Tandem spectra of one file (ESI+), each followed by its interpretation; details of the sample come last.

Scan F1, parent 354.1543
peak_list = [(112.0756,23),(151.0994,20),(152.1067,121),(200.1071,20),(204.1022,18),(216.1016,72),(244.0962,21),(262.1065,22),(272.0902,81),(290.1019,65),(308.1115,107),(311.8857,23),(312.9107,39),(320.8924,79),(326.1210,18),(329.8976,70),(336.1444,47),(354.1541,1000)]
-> Ion C17H24NO7+, likely [M+H]+ of C17H23NO7; structure open. (p = 0.71). tR 0.5 min.
Structure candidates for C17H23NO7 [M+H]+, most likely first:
- 38% CCOC(=O)CCN1C(=O)C2CCC3C(=O)CC(O)C(O)C3C2C1=O
- 62% other

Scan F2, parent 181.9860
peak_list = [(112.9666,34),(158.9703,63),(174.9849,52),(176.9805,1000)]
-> Likely inorganic or metal-containing ion. (p = 0.80). tR 0.6 min.

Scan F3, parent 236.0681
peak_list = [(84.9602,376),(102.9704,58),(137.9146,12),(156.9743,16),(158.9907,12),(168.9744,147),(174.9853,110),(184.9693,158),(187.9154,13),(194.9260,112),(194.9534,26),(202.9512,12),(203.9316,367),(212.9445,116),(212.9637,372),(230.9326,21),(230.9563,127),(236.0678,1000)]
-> Best ion formula, uncertain: C13H11NNaO2+. This ion alone may not settle the call. Some main peaks are unassigned, so the spectrum may be mixed. tR 0.8 min.

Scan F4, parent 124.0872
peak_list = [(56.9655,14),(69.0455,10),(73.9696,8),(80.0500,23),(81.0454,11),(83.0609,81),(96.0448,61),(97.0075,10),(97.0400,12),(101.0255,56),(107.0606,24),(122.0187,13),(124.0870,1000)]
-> Ion formula C6H10N3+; adduct and structure open. tR 1.2 min.

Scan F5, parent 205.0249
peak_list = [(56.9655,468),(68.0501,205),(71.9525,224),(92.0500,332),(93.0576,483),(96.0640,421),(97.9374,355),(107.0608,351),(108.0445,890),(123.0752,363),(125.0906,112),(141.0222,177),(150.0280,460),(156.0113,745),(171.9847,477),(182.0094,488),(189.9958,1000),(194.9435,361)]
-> No confident match or formula. tR 2.5 min.

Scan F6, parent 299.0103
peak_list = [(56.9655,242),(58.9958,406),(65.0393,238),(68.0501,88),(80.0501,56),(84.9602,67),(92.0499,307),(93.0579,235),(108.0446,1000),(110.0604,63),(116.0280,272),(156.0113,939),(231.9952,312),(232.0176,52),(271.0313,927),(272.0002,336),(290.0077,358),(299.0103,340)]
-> Precursor loses HCN to 272.0002. Small ions: 92.0499 C6H6N+, 80.0501 C5H6N+, 68.0501 C4H6N+, 65.0393 C5H5+. tR 2.5 min.

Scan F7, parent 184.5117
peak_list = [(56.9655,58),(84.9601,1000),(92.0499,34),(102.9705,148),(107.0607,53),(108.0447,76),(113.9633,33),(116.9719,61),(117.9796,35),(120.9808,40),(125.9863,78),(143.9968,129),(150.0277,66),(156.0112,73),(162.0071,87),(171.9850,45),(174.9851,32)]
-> Likely inorganic or metal-containing ion. (p = 0.80). tR 2.5 min.

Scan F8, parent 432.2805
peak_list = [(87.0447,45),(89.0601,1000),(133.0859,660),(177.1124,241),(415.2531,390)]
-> Fragment formulas: 415.2531 C18H39O10+, 177.1124 C8H17O4+, 133.0859 C6H13O3+, 89.0601 C4H9O2+. Likely Nonaethylene glycol, OCCOCCOCCOCCOCCOCCOCCOCCOCCO (C18H38O10, [M+NH4]+). Class: Organooxygen compounds. (p = 0.88). tR 2.8 min.
Structure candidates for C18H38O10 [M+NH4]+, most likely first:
- 88% Nonaethylene glycol, OCCOCCOCCOCCOCCOCCOCCOCCOCCO
- 12% other

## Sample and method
MS platform: Q Exactive Plus
Extract: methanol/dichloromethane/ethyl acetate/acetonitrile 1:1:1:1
Run type: standard
Method: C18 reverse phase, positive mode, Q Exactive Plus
Title: Universtiy of Oklahoma USA soils 2019
